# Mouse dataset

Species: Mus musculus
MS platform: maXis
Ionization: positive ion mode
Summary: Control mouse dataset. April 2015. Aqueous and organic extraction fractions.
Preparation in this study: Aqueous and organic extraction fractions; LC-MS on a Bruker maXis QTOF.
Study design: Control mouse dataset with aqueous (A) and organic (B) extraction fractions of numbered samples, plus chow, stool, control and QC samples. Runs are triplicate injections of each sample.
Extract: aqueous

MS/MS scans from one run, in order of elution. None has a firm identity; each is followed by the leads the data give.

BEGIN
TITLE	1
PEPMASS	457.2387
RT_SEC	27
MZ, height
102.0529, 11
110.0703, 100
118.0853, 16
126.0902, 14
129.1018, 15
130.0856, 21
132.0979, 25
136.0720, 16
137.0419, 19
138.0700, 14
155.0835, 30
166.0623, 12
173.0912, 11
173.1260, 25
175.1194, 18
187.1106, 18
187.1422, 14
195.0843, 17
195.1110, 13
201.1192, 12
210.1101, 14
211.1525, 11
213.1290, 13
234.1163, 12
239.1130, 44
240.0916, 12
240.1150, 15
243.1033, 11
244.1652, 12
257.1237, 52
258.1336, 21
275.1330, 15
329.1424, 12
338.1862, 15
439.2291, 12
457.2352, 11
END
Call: Losses from the precursor: H2O to 439.2291. By mass alone: 118.0853 C5H12NO2+.

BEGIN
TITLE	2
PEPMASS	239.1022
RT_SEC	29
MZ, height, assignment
52.9231, 6, 
52.9666, 6, 
91.0548, 8, C7H7+
94.0264, 5, 
95.0510, 14, 
103.0574, 9, 
115.0675, 6, 
118.0643, 8, C8H8N+
119.0483, 18, C8H7O+
120.0498, 5, 
120.0804, 6, C8H10N+
121.0243, 5, C2H5N2O4+
122.0718, 6, 
123.0448, 44, 
124.9974, 5, C4HN2O3+
126.0572, 6, 
129.0641, 5, C5H9N2O2+
130.0961, 5, 
132.0120, 8, 
135.9223, 5, 
136.0407, 5, 
136.0754, 100, C8H10NO+
137.0521, 5, 
137.0785, 16, 
141.0688, 5, 
147.0440, 16, C9H7O2+ (loss of C2H8N2O2)
150.0787, 8, 
152.0807, 6, 
152.9006, 6, 
165.0542, 54, C9H9O3+ (loss of C2H6N2O)
166.0669, 6, 
168.1054, 8, 
179.0113, 6, 
182.0805, 15, C9H12NO3+ (loss of C2H3NO)
196.1121, 10, 
236.1122, 5, 
END
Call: [M+H]+ of C11H14N2O4; a weak lead is Gly-Tyr, NCC(=O)NC(Cc1ccc(O)cc1)C(=O)O or something close to it. Class: Carboxylic acids and derivatives.
Structure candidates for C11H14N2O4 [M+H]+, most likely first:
  Gly-Tyr, NCC(=O)NC(Cc1ccc(O)cc1)C(=O)O 0.58
  3-(4-hydroxyphenyl)-2-(methylcarbamoylamino)propanoic acid, CNC(=O)NC(Cc1ccc(O)cc1)C(=O)O 0.12
  something else 0.30

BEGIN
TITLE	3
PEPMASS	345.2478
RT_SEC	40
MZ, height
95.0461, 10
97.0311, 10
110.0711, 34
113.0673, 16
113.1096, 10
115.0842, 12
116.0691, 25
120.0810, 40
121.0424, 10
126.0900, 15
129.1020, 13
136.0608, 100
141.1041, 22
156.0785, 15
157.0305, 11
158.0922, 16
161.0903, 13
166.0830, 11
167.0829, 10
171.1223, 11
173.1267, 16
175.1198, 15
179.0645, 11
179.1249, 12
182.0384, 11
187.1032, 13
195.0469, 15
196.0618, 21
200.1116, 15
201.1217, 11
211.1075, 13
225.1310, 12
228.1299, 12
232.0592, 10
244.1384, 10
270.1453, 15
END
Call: By mass alone: 161.0903 C6H13N2O3+, 120.0810 C8H10N+, 116.0691 C5H10NO2+. Commonly read as 120.0810 (phenylalanine immonium), though other structures fit.

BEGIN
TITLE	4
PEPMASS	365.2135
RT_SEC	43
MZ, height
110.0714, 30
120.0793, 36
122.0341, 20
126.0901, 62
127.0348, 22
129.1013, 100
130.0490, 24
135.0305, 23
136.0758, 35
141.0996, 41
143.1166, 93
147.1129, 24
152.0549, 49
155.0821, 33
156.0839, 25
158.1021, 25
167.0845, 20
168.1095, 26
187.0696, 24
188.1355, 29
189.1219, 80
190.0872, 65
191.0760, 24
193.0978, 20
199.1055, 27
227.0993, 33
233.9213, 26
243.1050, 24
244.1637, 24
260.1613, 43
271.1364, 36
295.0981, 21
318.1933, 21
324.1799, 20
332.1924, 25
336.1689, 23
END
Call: By mass alone: 136.0758 C8H10NO+, 130.0490 C5H8NO3+. Commonly read as 136.0758 (tyrosine immonium), though other structures fit.

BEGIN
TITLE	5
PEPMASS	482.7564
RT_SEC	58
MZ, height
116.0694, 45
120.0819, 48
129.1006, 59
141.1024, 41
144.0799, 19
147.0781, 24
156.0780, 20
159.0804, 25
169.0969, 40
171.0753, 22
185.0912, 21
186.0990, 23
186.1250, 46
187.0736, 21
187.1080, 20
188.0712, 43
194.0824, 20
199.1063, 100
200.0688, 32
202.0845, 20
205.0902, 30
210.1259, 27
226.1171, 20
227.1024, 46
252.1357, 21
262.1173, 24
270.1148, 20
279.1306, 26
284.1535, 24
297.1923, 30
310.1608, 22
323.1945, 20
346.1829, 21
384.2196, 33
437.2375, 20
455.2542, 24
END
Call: By mass alone: 171.0753 C7H11N2O3+, 144.0799 C10H10N+, 141.1024 C7H13N2O+, 116.0694 C5H10NO2+.

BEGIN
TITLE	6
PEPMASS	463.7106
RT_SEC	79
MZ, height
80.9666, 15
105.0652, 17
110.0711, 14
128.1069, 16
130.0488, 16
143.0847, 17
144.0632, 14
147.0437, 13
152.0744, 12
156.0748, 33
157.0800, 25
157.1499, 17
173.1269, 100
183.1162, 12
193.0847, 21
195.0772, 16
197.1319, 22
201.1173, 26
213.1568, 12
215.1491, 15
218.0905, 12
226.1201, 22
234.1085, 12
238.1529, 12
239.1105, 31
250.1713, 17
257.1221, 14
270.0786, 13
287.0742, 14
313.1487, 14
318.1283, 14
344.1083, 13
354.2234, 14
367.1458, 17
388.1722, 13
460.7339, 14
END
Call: By mass alone: 143.0847 C11H11+, 130.0488 C5H8NO3+, 105.0652 C3H9N2O2+.

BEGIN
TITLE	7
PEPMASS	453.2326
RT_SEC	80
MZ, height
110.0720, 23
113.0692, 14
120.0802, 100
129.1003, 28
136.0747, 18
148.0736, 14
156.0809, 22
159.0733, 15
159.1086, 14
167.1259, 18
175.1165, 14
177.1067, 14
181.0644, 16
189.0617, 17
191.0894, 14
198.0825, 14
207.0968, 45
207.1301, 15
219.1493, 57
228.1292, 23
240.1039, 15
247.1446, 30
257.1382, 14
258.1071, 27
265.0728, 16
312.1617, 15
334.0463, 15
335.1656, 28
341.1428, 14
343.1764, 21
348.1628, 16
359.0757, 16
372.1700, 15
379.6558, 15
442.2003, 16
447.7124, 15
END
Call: By mass alone: 156.0809 C11H10N+, 120.0802 C8H10N+. Commonly read as 120.0802 (phenylalanine immonium), though other structures fit.

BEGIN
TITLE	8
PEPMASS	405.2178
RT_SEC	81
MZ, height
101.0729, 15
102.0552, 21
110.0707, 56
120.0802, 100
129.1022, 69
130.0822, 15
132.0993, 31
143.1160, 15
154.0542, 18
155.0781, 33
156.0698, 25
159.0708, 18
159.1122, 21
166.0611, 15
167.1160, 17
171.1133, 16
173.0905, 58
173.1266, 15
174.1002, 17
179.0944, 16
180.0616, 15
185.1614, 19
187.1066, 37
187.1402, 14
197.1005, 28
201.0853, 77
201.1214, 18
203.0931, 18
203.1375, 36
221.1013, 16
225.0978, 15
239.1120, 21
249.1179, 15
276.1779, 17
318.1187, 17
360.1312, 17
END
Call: By mass alone: 129.1022 C6H13N2O+, 120.0802 C8H10N+, 102.0552 C4H8NO2+. Commonly read as 120.0802 (phenylalanine immonium), though other structures fit.

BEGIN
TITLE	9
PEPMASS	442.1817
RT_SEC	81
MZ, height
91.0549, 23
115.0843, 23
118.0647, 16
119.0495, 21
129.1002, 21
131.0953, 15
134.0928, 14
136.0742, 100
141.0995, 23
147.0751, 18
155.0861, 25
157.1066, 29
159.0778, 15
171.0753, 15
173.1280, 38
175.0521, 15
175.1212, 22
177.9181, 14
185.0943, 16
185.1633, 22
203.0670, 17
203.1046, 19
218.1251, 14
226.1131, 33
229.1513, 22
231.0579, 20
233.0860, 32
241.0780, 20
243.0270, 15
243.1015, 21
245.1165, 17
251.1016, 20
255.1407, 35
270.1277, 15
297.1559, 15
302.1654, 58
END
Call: By mass alone: 171.0753 C7H11N2O3+, 147.0751 C5H11N2O3+, 118.0647 C8H8N+, 91.0549 C7H7+. Commonly read as 91.0549 (benzyl or tropylium), though other structures fit.

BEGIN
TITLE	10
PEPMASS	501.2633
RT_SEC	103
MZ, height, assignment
115.0887, 13, 
129.0635, 20, 
143.1172, 22, C7H15N2O+
153.0603, 12, 
157.0944, 20, 
159.1171, 17, C12H15+
171.1114, 19, C8H15N2O2+
185.0946, 45, C13H13O+
186.1071, 15, 
187.0695, 13, 
187.1056, 15, 
203.0978, 19, 
205.1150, 31, 
215.1332, 24, 
221.9780, 13, 
225.0964, 13, 
229.1501, 12, 
230.1468, 15, 
242.1437, 21, C6H20N5O5+
244.1278, 17, C10H18N3O4+
258.1095, 16, 
262.0927, 18, 
271.2247, 13, 
279.0717, 14, C13H13NO6+•
302.1239, 13, C13H20NO7+
302.1679, 100, 
303.1711, 16, 
335.1338, 15, C17H21NO6+•
342.0847, 14, 
345.9125, 13, 
348.0890, 14, 
373.2106, 16, 
374.2194, 18, C19H28N5O3+
401.6666, 14, 
432.2133, 13, 
444.2495, 14, 
END
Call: Best ion formula, uncertain: C21H37N6O8+. The call may need more than this one scan.

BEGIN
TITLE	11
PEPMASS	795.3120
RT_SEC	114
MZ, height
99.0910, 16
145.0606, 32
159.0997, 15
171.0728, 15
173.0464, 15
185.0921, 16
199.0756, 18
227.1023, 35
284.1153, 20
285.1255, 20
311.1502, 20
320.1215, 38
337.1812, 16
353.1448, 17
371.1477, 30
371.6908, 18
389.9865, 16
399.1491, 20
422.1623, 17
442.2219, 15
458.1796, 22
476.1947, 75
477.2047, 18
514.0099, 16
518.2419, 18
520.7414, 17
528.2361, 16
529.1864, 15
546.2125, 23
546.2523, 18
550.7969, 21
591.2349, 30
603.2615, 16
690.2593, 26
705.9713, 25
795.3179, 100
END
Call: By mass alone: 99.0910 C5H11N2+.

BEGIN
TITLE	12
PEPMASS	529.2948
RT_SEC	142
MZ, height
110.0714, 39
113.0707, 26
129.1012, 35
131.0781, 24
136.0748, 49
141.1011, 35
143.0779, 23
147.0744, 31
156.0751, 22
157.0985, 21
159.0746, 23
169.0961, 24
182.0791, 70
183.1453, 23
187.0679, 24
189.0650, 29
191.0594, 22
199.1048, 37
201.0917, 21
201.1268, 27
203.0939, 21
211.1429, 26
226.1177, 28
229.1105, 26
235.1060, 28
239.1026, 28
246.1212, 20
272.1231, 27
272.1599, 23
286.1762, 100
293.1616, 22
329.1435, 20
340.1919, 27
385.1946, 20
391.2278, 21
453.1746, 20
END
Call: By mass alone: 113.0707 C5H9N2O+.

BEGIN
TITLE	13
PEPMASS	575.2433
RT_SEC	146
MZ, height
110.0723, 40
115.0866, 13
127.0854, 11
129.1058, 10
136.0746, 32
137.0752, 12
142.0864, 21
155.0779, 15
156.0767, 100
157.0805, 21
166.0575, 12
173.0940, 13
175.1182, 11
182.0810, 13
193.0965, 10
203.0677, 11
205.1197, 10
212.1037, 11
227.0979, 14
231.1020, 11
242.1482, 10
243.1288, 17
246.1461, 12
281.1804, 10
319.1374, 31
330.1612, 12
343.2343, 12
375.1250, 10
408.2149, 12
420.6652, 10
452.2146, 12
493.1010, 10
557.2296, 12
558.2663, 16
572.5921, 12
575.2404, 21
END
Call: Losses from the precursor: H2O to 557.2296. By mass alone: 142.0864 C7H12NO2+, 115.0866 C5H11N2O+.

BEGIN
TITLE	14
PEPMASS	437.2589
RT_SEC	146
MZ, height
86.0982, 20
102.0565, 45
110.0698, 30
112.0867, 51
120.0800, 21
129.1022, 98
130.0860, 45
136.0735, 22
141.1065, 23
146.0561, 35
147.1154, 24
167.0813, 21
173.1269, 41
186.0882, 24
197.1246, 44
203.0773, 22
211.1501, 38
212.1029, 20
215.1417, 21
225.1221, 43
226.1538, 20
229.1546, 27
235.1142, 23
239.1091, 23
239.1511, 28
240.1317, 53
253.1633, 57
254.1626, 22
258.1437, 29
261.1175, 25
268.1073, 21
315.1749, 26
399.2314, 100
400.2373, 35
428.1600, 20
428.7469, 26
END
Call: By mass alone: 129.1022 C6H13N2O+, 120.0800 C8H10N+. Commonly read as 120.0800 (phenylalanine immonium), though other structures fit.

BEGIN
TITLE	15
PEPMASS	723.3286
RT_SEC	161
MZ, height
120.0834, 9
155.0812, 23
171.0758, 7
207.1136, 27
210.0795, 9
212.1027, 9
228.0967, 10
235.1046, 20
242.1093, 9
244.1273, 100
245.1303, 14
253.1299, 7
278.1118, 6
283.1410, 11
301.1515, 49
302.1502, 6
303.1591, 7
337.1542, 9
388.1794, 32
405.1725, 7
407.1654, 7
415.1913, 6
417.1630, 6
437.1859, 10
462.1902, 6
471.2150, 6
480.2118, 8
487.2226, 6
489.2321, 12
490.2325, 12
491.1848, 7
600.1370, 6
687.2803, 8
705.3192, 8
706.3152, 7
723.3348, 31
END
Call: Unassigned.

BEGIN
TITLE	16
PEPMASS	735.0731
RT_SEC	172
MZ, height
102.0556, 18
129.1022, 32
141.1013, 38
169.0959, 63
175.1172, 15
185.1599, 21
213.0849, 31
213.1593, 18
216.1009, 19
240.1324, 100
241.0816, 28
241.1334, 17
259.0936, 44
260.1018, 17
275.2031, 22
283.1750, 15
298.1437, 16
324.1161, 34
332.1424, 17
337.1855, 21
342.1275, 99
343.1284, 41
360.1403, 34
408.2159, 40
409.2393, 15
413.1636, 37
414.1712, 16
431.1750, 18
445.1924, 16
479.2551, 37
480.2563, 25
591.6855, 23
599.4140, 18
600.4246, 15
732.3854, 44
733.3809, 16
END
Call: By mass alone: 129.1022 C6H13N2O+, 102.0556 C4H8NO2+.
